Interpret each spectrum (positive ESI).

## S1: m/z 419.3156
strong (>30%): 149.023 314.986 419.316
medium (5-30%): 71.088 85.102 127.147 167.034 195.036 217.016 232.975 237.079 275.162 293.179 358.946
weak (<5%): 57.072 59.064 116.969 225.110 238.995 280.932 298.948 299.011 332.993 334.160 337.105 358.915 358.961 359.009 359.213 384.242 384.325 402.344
[M+H]+ of C26H42O4; probably Diisononyl phthalate, CC(C)CCCCCCOC(=O)c1ccccc1C(=O)OCCCCCCC(C)C or a near isomer. It comes off at 1004 s.

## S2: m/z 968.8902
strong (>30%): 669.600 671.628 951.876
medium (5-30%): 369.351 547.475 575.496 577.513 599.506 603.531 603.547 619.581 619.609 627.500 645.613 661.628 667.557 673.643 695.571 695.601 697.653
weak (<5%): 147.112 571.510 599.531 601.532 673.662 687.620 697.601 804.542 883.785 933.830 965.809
Best ion formula, uncertain: C63H118NO5+. Another ion of the same compound would help confirm this. It comes off at 684 s.

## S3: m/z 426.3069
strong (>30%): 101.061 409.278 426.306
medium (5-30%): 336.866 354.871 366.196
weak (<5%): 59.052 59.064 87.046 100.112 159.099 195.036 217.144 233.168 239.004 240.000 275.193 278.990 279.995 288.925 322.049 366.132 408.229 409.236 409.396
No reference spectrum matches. Formula candidates: C20H44NO8+ (40% of fragment height). Low-mass fragments fit 101.061 C5H9O2+. It comes off at 966 s.

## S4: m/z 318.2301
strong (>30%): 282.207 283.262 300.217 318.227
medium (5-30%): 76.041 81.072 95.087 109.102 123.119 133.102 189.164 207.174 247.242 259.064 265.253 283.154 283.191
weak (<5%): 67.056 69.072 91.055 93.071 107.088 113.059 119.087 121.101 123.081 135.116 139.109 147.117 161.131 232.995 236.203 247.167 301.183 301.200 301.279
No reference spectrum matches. Formula: undetermined. Low-mass fragments fit 109.102 C8H13+, 95.087 C7H11+. It comes off at 713 s.

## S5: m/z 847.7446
strong (>30%): 847.748
medium (5-30%): 548.472 549.480 550.494 574.492 575.508 576.506 789.607
weak (<5%): 59.064 195.036 547.475 573.487 602.526 789.675 830.716
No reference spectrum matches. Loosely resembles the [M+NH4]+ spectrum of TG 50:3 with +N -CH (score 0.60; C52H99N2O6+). Formula: undetermined. It comes off at 805 s.

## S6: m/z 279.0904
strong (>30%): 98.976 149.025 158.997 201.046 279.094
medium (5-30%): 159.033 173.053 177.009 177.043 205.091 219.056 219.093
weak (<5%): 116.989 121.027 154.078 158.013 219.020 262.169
Reads as metal adduct ion. It comes off at 675 s.

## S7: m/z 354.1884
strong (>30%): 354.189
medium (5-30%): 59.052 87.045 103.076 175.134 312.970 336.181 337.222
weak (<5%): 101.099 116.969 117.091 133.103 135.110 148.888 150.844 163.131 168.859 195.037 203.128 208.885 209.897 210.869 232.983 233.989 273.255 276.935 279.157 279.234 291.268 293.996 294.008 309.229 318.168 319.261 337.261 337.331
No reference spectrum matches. Formula: undetermined. Neutral losses: H2O to 336.181. Low-mass fragments fit 103.076 C5H11O2+, 87.045 C4H7O2+. It comes off at 866 s.

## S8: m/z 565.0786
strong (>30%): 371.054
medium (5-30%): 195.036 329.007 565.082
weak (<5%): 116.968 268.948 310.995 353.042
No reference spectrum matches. Formula candidates: C27H22N2O8PS+ (100% of fragment height). It comes off at 699 s.

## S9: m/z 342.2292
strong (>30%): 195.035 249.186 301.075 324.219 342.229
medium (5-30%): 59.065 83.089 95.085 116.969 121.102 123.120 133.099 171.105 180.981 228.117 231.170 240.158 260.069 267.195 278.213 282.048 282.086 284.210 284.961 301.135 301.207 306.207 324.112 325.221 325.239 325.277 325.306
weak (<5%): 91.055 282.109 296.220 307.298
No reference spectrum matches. Formula: undetermined. Low-mass fragments fit 121.102 C9H13+, 91.055 C7H7+. It comes off at 706 s.

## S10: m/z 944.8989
strong (>30%): 645.617 647.631 944.890
medium (5-30%): 369.354 601.518 671.631 673.648 927.861
weak (<5%): 575.501 577.528 603.537 619.604 623.574 643.595 699.627 699.654 780.528 909.881 927.821
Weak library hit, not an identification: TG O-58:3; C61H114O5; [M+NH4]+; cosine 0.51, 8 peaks. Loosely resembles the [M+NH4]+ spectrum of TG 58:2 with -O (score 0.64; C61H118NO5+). Formula: undetermined. It comes off at 697 s.

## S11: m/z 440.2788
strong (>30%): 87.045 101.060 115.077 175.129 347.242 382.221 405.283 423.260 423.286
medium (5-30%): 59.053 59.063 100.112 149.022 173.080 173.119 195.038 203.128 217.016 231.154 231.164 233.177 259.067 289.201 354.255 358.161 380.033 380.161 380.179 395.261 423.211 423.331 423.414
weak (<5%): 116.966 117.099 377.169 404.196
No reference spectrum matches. Formula: undetermined. Neutral losses: CH3NO to 395.261. Low-mass fragments fit 115.077 C6H11O2+, 100.112 C6H14N+, 87.045 C4H7O2+. It comes off at 809 s.

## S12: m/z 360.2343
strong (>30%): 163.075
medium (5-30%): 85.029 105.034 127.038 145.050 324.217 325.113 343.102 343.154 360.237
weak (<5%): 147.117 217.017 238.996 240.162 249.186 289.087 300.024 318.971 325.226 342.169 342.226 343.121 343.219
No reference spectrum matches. Formula candidates: C18H34NO6+ (61% of fragment height). Top candidate: [M+H]+ of C18H33NO6. If C18H34NO6+: main product ions: 342.226 C18H32NO5+, 324.217 C18H30NO4+, 163.075 C10H11O2+, 145.050 C6H9O4+, 127.038 C6H7O3+, 105.034 C7H5O+, 85.029 C4H5O2+. Neutral losses: 2 H2O to 324.217. It comes off at 1020 s.

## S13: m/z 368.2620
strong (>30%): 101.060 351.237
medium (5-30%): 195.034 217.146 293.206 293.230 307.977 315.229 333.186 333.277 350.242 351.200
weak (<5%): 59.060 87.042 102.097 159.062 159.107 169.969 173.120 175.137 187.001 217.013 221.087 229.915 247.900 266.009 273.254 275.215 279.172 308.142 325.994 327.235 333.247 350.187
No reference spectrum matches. Formula candidates: C17H38NO7+ (33% of fragment height). Neutral losses: NH3 to 351.237. It comes off at 688 s.

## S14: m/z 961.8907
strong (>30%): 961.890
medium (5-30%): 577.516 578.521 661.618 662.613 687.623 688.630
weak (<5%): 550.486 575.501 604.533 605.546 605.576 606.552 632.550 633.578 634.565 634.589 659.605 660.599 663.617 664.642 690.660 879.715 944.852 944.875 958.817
Best ion formula, uncertain: C61H118NO6+. The selected precursor is its M+1 isotope peak. It comes off at 676 s.

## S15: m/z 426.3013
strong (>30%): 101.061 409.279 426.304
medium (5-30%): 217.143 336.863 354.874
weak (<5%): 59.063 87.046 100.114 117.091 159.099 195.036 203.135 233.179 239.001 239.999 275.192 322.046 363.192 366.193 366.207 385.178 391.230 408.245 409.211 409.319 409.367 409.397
Best ion formula, uncertain: C20H44NO8+. It comes off at 764 s.
Assigned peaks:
101.061 C5H9O2+
217.143 C11H21O4+
409.279 C20H41O8+
426.304 C20H44NO8+ (precursor)
Ranked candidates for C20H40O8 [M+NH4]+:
CC(=O)OCC(C)OCC(C)OCC(C)OCC(C)OCC(C)OCC(C)O (in silico) 11%
other 89%

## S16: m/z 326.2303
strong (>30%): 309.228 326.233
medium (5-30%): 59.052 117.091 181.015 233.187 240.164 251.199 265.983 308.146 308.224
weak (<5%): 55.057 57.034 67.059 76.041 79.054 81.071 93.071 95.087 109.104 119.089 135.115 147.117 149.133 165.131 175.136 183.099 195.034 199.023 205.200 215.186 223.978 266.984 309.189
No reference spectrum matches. Formula: undetermined. Neutral losses: C2H5NO2 to 251.199. Low-mass fragments fit 81.071 C6H9+. It comes off at 941 s.

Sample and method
Organism: Homo sapiens
This injection: method: positive mode; clinical group: stopped therapy within 6 months due to arthralgia; time: baseline; treatment: before aromatase inhibitor therapy; material: serum
Study: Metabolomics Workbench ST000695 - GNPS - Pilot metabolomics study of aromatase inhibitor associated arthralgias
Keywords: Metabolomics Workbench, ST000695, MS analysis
